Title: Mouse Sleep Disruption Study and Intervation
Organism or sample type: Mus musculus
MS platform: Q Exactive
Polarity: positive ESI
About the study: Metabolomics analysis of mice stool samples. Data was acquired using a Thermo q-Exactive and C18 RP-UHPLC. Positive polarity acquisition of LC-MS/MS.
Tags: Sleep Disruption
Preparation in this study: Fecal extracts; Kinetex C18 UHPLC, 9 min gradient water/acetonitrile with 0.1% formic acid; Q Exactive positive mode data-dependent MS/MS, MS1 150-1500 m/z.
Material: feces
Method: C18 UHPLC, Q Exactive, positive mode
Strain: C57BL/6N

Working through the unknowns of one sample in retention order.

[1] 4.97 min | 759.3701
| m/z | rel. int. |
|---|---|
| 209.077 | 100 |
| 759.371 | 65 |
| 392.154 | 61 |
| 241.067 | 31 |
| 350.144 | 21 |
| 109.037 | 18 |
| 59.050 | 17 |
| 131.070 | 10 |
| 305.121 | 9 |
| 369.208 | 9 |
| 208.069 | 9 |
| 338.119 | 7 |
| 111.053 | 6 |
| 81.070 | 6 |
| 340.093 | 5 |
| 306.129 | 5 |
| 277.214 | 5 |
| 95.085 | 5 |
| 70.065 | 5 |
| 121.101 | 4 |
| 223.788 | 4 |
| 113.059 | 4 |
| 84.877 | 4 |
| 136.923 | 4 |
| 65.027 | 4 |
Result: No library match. Formula: undetermined. By mass alone: 81.070 C6H9+, 59.050 C3H7O+.

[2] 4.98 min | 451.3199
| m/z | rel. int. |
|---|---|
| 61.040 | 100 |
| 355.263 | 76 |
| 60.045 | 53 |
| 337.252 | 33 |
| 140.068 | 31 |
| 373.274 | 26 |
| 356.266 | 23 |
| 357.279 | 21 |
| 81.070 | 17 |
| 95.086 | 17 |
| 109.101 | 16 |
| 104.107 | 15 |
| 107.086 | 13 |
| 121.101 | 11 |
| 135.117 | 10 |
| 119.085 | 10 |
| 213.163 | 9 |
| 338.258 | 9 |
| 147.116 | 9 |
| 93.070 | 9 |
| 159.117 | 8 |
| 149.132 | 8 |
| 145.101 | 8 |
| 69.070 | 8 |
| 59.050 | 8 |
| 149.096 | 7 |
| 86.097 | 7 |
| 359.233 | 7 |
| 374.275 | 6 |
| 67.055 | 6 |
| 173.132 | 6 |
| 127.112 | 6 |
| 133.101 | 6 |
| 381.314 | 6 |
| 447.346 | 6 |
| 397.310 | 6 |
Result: Tentative composition C30H43O3+. The call may need more than this one scan.
Assigned peaks: 397.310 C27H41O2+ (C3H2O lost); 381.314 C27H41O+ (C3H2O2 lost); 373.274 C24H37O3+ (C6H6 lost); 357.279 C24H37O2+ (C6H6O lost); 355.263 C24H35O2+ (C6H8O lost); 337.252 C24H33O+ (C6H10O2 lost); 213.163 C16H21+; 173.132 C13H17+; 159.117 C12H15+; 149.132 C11H17+; 149.096 C10H13O+; 147.116 C11H15+; 145.101 C11H13+; 135.117 C10H15+; 133.101 C10H13+; 127.112 C8H15O+; 121.101 C9H13+; 119.085 C9H11+; 109.101 C8H13+; 107.086 C8H11+; 95.086 C7H11+; 93.070 C7H9+; 81.070 C6H9+; 69.070 C5H9+; 67.055 C5H7+; 59.050 C3H7O+

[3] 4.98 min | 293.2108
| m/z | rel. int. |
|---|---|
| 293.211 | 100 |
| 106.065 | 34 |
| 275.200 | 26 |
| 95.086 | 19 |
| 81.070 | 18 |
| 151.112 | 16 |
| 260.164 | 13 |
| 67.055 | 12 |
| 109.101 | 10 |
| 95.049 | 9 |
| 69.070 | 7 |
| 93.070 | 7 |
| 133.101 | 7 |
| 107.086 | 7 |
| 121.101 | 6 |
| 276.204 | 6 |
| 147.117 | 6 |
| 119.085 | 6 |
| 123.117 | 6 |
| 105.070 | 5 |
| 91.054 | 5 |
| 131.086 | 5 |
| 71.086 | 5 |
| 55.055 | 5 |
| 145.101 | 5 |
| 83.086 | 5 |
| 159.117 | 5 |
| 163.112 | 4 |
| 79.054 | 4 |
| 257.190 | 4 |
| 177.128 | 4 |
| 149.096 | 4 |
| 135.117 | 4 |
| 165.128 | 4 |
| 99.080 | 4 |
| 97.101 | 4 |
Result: Composition C18H29O3+; not identified further.
Assigned peaks: 293.211 C18H29O3+ (precursor); 275.200 C18H27O2+ (H2O lost); 257.190 C18H25O+ (2 H2O lost); 177.128 C12H17O+ (C6H12O2 lost); 165.128 C11H17O+ (C7H12O2 lost); 163.112 C11H15O+ (C7H14O2 lost); 159.117 C12H15+ (C6H14O3 lost); 151.112 C10H15O+ (C8H14O2 lost); 149.096 C10H13O+ (C8H16O2 lost); 147.117 C11H15+ (C7H14O3 lost); 145.101 C11H13+ (C7H16O3 lost); 135.117 C10H15+ (C8H14O3 lost); 133.101 C10H13+ (C8H16O3 lost); 131.086 C10H11+ (C8H18O3 lost); 123.117 C9H15+ (C9H14O3 lost); 121.101 C9H13+ (C9H16O3 lost); 119.085 C9H11+ (C9H18O3 lost); 109.101 C8H13+ (C10H16O3 lost); 107.086 C8H11+ (C10H18O3 lost); 105.070 C8H9+ (C10H20O3 lost); 99.080 C6H11O+ (C12H18O2 lost); 97.101 C7H13+ (C11H16O3 lost); 95.086 C7H11+ (C11H18O3 lost); 95.049 C6H7O+ (C12H22O2 lost); 93.070 C7H9+; 91.054 C7H7+; 83.086 C6H11+; 81.070 C6H9+; 79.054 C6H7+; 71.086 C5H11+; 69.070 C5H9+; 67.055 C5H7+; 55.055 C4H7+
